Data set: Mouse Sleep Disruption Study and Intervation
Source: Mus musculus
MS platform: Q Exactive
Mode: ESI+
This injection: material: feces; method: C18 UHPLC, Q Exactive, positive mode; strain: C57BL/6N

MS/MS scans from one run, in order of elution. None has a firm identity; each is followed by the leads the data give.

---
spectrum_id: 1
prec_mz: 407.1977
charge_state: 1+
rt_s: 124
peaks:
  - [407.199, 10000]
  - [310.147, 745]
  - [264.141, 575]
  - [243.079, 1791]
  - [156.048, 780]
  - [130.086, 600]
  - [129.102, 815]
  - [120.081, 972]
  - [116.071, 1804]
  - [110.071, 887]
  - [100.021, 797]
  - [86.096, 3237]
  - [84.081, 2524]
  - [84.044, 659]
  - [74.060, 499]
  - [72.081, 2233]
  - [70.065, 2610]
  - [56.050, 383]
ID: Small ions: 120.081 C8H10N+, 116.071 C5H10NO2+, 86.096 C5H12N+, 84.081 C5H10N+, 84.044 C4H6NO+, 74.060 C3H8NO+, 72.081 C4H10N+, 70.065 C4H8N+, 56.050 C3H6N+. Possible markers: 120.081 (phenylalanine immonium), 86.096 (leucine or isoleucine immonium), 84.081 (lysine or pipecolate immonium). Formula: undetermined. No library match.

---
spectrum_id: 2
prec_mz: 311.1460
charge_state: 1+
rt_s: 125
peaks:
  - [311.145, 10000, "C12H19N6O4+ precursor"]
  - [265.155, 578]
  - [194.117, 5811]
  - [180.065, 1437, "C9H10NO3+ loss of C3H9N5O"]
  - [152.070, 504, "C8H10NO2+ loss of C4H9N5O2"]
  - [136.075, 490, "C8H10NO+ loss of C4H9N5O3"]
  - [130.086, 822]
  - [129.102, 715, "C6H13N2O+ loss of C6H6N4O3"]
  - [120.080, 1301, "C8H10N+ loss of C4H9N5O4"]
  - [116.070, 2102, "C5H10NO2+ loss of C7H9N5O2"]
  - [110.071, 876, "C5H8N3+"]
  - [101.060, 533, "C5H9O2+"]
  - [94.065, 561, "C6H8N+"]
  - [86.096, 2837, "C5H12N+"]
  - [84.081, 4658, "C5H10N+"]
  - [72.081, 1500, "C4H10N+"]
  - [70.065, 3181, "C4H8N+"]
  - [55.055, 580, "C4H7+"]
ID: Tentative composition C12H19N6O4+. This spectrum alone may not be enough to confirm it.
Possible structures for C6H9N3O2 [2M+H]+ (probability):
  histidine, NC(Cc1c[nH]cn1)C(=O)O, p=30%
  other, p=70%

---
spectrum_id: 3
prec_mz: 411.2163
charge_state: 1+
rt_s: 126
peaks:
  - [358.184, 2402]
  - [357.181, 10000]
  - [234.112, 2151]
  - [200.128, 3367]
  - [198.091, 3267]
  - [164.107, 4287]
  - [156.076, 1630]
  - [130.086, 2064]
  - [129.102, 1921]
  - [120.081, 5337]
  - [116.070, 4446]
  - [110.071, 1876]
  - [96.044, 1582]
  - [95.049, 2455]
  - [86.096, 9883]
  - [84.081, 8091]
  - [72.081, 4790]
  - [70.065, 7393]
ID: Small ions: 156.076 C6H10N3O2+, 120.081 C8H10N+, 116.070 C5H10NO2+, 86.096 C5H12N+, 84.081 C5H10N+, 72.081 C4H10N+, 70.065 C4H8N+. Possible markers: 120.081 (phenylalanine immonium), 86.096 (leucine or isoleucine immonium), 84.081 (lysine or pipecolate immonium). Formula: undetermined. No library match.

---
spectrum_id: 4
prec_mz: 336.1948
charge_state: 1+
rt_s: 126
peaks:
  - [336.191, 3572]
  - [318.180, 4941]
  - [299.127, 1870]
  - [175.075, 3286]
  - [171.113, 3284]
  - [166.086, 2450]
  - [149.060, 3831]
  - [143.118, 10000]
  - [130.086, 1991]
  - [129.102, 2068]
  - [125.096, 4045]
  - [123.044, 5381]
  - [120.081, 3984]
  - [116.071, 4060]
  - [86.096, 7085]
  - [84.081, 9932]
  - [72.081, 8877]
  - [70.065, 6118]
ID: Small ions: 120.081 C8H10N+, 116.071 C5H10NO2+, 86.096 C5H12N+, 84.081 C5H10N+, 72.081 C4H10N+, 70.065 C4H8N+. Possible markers: 120.081 (phenylalanine immonium), 86.096 (leucine or isoleucine immonium), 84.081 (lysine or pipecolate immonium). Formula: undetermined. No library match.

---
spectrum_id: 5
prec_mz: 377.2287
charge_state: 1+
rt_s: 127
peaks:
  - [323.196, 3806, "C17H27N2O4+ loss of 3 H2O"]
  - [243.087, 1307]
  - [200.127, 1840, "C10H18NO3+ loss of C7H15NO4"]
  - [188.070, 883, "C11H10NO2+ loss of C6H23NO5"]
  - [164.107, 1998, "C10H14NO+"]
  - [147.112, 954, "C6H15N2O2+"]
  - [136.076, 964, "C8H10NO+"]
  - [130.086, 1527]
  - [129.102, 1528, "C6H13N2O+"]
  - [120.081, 2069, "C8H10N+"]
  - [116.071, 5640, "C5H10NO2+"]
  - [110.071, 1462]
  - [86.096, 10000, "C5H12N+"]
  - [84.081, 6445, "C5H10N+"]
  - [84.044, 950, "C4H6NO+"]
  - [72.081, 3259, "C4H10N+"]
  - [70.065, 6870, "C4H8N+"]
  - [56.050, 923, "C3H6N+"]
ID: Ion C17H33N2O7+, likely [M+H]+ of C17H32N2O7; structure open. This scan alone may not settle the call.

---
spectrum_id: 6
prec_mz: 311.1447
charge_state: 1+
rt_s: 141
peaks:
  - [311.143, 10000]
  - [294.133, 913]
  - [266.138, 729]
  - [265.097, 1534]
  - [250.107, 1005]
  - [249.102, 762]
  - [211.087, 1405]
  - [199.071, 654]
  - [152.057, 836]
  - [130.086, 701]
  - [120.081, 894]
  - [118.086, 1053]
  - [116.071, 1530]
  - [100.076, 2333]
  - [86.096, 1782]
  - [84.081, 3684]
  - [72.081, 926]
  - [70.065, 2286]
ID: Small ions: 118.086 C5H12NO2+, 116.071 C5H10NO2+, 86.096 C5H12N+, 84.081 C5H10N+, 72.081 C4H10N+, 70.065 C4H8N+. Possible markers: 86.096 (leucine or isoleucine immonium), 84.081 (lysine or pipecolate immonium), 70.065 (proline immonium). Tentative formulas, best first: C11H23N2O8+ (score 0.11, explains 67%). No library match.

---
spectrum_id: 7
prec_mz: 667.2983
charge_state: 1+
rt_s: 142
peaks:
  - [345.144, 2012, "C18H21N2O5+"]
  - [313.118, 2285, "C17H17N2O4+"]
  - [206.081, 1375, "C11H12NO3+"]
  - [204.065, 2661, "C11H10NO3+"]
  - [182.081, 5347, "C9H12NO3+"]
  - [174.055, 2007, "C10H8NO2+"]
  - [164.070, 5078, "C9H10NO2+"]
  - [142.086, 10000, "C7H12NO2+"]
  - [140.070, 3154, "C7H10NO2+"]
  - [136.075, 1522, "C8H10NO+"]
  - [129.102, 1593, "C6H13N2O+"]
  - [124.076, 2136, "C7H10NO+"]
  - [116.071, 2228, "C5H10NO2+"]
  - [86.096, 4285, "C5H12N+"]
  - [84.081, 3279, "C5H10N+"]
  - [84.044, 1597, "C4H6NO+"]
  - [72.081, 2820, "C4H10N+"]
  - [70.065, 4924, "C4H8N+"]
ID: Tentative composition C34H43N4O10+.

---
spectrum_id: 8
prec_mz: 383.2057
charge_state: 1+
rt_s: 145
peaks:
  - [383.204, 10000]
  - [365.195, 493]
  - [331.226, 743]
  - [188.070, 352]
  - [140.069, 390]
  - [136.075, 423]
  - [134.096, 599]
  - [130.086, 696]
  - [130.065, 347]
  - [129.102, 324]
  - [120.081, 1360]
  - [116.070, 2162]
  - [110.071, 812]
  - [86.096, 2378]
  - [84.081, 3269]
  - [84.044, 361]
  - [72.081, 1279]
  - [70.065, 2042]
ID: Neutral losses: H2O to 365.195. Small ions: 134.096 C9H12N+, 130.065 C9H8N+, 120.081 C8H10N+, 116.070 C5H10NO2+, 86.096 C5H12N+, 84.081 C5H10N+, 84.044 C4H6NO+, 72.081 C4H10N+, 70.065 C4H8N+. Possible markers: 120.081 (phenylalanine immonium), 86.096 (leucine or isoleucine immonium), 84.081 (lysine or pipecolate immonium). Tentative formulas, best first: C21H27N4O3+ (score 0.09, explains 95%). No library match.

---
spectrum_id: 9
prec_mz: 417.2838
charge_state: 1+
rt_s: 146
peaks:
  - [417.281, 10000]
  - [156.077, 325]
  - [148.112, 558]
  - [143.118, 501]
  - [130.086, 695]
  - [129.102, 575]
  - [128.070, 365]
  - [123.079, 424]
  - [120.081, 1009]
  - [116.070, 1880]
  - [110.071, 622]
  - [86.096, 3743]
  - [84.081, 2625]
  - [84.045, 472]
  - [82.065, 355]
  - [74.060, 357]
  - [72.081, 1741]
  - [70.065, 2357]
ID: Small ions: 148.112 C10H14N+, 143.118 C7H15N2O+, 120.081 C8H10N+, 116.070 C5H10NO2+, 86.096 C5H12N+, 84.081 C5H10N+, 84.045 C4H6NO+, 82.065 C5H8N+, 74.060 C3H8NO+, 72.081 C4H10N+, 70.065 C4H8N+. Possible markers: 120.081 (phenylalanine immonium), 86.096 (leucine or isoleucine immonium), 84.081 (lysine or pipecolate immonium). Formula: undetermined. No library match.

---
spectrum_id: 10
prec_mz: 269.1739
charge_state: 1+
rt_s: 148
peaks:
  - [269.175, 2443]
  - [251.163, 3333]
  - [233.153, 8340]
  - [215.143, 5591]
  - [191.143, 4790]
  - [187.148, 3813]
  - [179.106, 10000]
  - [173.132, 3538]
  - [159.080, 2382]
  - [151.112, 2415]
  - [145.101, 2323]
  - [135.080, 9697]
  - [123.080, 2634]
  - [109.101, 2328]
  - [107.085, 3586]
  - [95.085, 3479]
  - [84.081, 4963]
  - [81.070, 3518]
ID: Neutral losses: H2O to 251.163, 2 H2O to 233.153, 3 H2O to 215.143. Small ions: 109.101 C8H13+, 107.085 C8H11+, 95.085 C7H11+, 84.081 C5H10N+, 81.070 C6H9+. Possible markers: 84.081 (lysine or pipecolate immonium). Formula: undetermined. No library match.

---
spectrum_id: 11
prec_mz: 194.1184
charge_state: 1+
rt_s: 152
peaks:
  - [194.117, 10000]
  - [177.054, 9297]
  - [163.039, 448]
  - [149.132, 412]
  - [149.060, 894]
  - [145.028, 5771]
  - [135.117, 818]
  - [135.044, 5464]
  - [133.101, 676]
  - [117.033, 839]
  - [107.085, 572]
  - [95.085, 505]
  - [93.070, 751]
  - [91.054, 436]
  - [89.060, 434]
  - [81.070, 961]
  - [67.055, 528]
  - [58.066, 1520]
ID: Tentative composition C11H16NO2+.

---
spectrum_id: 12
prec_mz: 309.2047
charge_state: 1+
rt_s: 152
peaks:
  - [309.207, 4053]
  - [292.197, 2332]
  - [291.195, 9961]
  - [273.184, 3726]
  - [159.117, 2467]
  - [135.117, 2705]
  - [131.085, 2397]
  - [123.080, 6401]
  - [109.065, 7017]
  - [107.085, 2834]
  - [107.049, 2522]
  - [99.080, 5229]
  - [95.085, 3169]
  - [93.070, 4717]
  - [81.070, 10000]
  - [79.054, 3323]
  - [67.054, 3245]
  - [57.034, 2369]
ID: Neutral losses: H2O to 291.195, 2 H2O to 273.184. Small ions: 159.117 C12H15+, 135.117 C10H15+, 131.085 C10H11+, 107.085 C8H11+, 95.085 C7H11+, 93.070 C7H9+, 81.070 C6H9+, 79.054 C6H7+, 67.054 C5H7+, 57.034 C3H5O+. Formula: undetermined. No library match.

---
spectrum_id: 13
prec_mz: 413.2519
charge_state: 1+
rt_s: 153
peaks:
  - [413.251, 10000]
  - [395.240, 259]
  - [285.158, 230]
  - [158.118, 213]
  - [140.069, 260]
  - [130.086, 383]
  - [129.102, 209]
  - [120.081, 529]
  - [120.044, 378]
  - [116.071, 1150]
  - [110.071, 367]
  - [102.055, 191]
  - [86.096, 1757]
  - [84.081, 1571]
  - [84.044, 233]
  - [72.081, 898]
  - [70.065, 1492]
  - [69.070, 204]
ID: Neutral losses: H2O to 395.240. Small ions: 158.118 C8H16NO2+, 120.081 C8H10N+, 116.071 C5H10NO2+, 102.055 C4H8NO2+, 86.096 C5H12N+, 84.081 C5H10N+, 84.044 C4H6NO+, 72.081 C4H10N+, 70.065 C4H8N+, 69.070 C5H9+. Possible markers: 120.081 (phenylalanine immonium), 86.096 (leucine or isoleucine immonium), 84.081 (lysine or pipecolate immonium). Formula: undetermined. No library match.

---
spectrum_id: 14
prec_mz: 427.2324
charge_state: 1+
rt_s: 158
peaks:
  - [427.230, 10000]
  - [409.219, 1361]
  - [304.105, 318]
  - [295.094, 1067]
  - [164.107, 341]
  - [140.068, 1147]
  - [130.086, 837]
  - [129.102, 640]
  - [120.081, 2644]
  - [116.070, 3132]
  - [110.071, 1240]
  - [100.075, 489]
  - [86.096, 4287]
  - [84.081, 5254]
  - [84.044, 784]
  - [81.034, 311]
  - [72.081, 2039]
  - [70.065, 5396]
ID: Small ions: 120.081 C8H10N+, 116.070 C5H10NO2+, 86.096 C5H12N+, 84.081 C5H10N+, 84.044 C4H6NO+, 81.034 C5H5O+, 72.081 C4H10N+, 70.065 C4H8N+. Possible markers: 120.081 (phenylalanine immonium), 86.096 (leucine or isoleucine immonium), 84.081 (lysine or pipecolate immonium). Tentative formulas, best first: C23H31N4O4+ (score 0.47, explains 92%). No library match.

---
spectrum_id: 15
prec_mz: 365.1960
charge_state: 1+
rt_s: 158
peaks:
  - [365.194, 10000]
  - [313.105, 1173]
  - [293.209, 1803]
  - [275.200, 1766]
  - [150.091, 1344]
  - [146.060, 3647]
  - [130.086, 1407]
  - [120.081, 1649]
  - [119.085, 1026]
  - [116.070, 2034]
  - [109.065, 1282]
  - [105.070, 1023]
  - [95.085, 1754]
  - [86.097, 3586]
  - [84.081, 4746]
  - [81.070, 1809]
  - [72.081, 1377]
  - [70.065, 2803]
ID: Small ions: 120.081 C8H10N+, 119.085 C9H11+, 116.070 C5H10NO2+, 105.070 C8H9+, 95.085 C7H11+, 86.097 C5H12N+, 84.081 C5H10N+, 81.070 C6H9+, 72.081 C4H10N+, 70.065 C4H8N+. Possible markers: 120.081 (phenylalanine immonium), 86.097 (leucine or isoleucine immonium), 84.081 (lysine or pipecolate immonium). Tentative formulas, best first: C21H25N4O2+ (score 0.14, explains 91%). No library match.
